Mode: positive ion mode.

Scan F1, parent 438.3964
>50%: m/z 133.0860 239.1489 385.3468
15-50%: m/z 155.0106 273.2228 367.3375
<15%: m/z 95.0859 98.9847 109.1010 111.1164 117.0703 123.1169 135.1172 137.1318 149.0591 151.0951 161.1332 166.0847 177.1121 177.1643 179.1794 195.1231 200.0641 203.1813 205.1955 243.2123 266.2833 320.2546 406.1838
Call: Fragments with one fitting formula: 161.1332 C12H17+, 137.1318 C10H17+, 135.1172 C10H15+, 123.1169 C9H15+, 117.0703 C9H9+, 111.1164 C8H15+, 109.1010 C8H13+, 95.0859 C7H11+. Retention 22.6 min.

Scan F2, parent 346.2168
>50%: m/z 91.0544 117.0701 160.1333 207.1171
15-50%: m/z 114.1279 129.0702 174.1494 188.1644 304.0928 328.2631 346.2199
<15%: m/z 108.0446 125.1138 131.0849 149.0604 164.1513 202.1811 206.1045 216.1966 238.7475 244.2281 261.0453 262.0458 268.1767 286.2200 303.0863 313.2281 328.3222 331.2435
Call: Fragments with one fitting formula: 174.1494 C9H20NO2+, 131.0849 C10H11+, 129.0702 C10H9+, 117.0701 C9H9+, 114.1279 C7H16N+, 91.0544 C7H7+. Often a marker: 91.0544 (benzyl or tropylium); isomers are possible. Retention 22.3 min.

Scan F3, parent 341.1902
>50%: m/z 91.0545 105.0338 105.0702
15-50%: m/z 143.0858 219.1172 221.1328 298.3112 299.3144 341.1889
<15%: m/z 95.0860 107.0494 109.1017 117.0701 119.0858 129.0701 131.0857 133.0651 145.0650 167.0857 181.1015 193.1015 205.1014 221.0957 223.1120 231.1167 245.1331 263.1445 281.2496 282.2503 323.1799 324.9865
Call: Tentative composition C25H25O+. Estimated probability 0.78. Retention 22.3 min.
Assigned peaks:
- 341.1889 = C25H25O+ precursor
- 323.1799 = C25H23+ (H2O lost)
- 263.1445 = C19H19O+ (C6H6 lost)
- 245.1331 = C19H17+ (C6H8O lost)
- 221.1328 = C17H17+
- 221.0957 = C16H13O+
- 219.1172 = C17H15+
- 205.1014 = C16H13+
- 181.1015 = C14H13+
- 167.0857 = C13H11+
- 143.0858 = C11H11+
- 131.0857 = C10H11+
- 129.0701 = C10H9+
- 117.0701 = C9H9+
- 107.0494 = C7H7O+
- 105.0702 = C8H9+
- 105.0338 = C7H5O+
- 91.0545 = C7H7+

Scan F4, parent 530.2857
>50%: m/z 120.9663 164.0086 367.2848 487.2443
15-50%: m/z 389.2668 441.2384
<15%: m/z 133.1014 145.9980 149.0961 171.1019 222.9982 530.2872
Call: Composition C24H46NNaO8P+; not identified further. Estimated probability 0.97. Retention 22.7 min.
Assigned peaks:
- 530.2872 = C24H46NNaO8P+ precursor
- 487.2443 = C22H41NaO8P+ (C2H5N lost)
- 389.2668 = C22H38NaO4+
- 367.2848 = C22H39O4+
- 222.9982 = C4H9NaO7P+
- 164.0086 = C2H8NNaO4P+
- 145.9980 = C2H6NNaO3P+
- 133.1014 = C10H13+

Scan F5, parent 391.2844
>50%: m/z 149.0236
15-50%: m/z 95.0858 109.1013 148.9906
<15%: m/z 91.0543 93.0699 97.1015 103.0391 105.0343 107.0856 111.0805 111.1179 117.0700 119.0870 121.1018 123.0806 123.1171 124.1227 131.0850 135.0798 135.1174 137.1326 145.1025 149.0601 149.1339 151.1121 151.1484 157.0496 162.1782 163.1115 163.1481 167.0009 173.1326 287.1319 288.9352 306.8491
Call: Ion C24H39O4+, likely [M+H]+ of C24H38O4; structure open. This scan alone may not settle the call. Estimated probability 0.84. Retention 22.4 min.
Assigned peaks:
- 157.0496 = C7H9O4+
- 151.1484 = C11H19+
- 149.0601 = C9H9O2+
- 149.0236 = C8H5O3+
- 137.1326 = C10H17+
- 135.1174 = C10H15+
- 123.1171 = C9H15+
- 123.0806 = C8H11O+
- 121.1018 = C9H13+
- 109.1013 = C8H13+
- 107.0856 = C8H11+
- 103.0391 = C4H7O3+
- 97.1015 = C7H13+
- 95.0858 = C7H11+
- 93.0699 = C7H9+
- 91.0543 = C7H7+

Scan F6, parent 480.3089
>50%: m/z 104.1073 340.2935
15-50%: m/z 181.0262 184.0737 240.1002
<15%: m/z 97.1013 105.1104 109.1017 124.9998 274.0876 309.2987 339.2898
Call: Tentative composition C23H47NO7P+. Estimated probability 0.83. Retention 22.7 min.
Assigned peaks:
- 339.2898 = C21H39O3+
- 240.1002 = C8H19NO5P+
- 184.0737 = C5H15NO4P+
- 181.0262 = C5H10O5P+
- 124.9998 = C2H6O4P+
- 104.1073 = C5H14NO+

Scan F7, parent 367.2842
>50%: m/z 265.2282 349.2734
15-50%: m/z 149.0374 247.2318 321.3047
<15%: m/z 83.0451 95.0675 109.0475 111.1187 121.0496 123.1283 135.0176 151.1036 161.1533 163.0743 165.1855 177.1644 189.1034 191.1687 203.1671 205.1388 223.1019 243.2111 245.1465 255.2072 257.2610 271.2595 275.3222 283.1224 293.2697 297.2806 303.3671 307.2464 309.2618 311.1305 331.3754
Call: Tentative composition C22H39O4+. Retention 22.7 min.

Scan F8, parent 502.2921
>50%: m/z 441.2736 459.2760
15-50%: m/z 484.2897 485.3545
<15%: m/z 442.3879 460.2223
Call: Composition C23H46NNaO7P+; not identified further. This scan alone may not settle the call. Retention 22.6 min.

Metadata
Organism or sample type: Homo sapiens
Instrument: LTQ Orbitrap Velos
Study design: Lipidomics of primary human airway epithelial cells infected with recombinant icMERS-CoV or mock-treated, sampled over a 0 to 48 h time course. The design compares infected with time-matched mock cells to define the host lipid response.
Run details: method: lipidomics, positive mode, LC-MS/MS, LTQ Orbitrap Velos; treatment: mock infection; material: primary human airway epithelial cells; time: 0 h; extract: MPLEx chloroform/methanol, lipid phase
Data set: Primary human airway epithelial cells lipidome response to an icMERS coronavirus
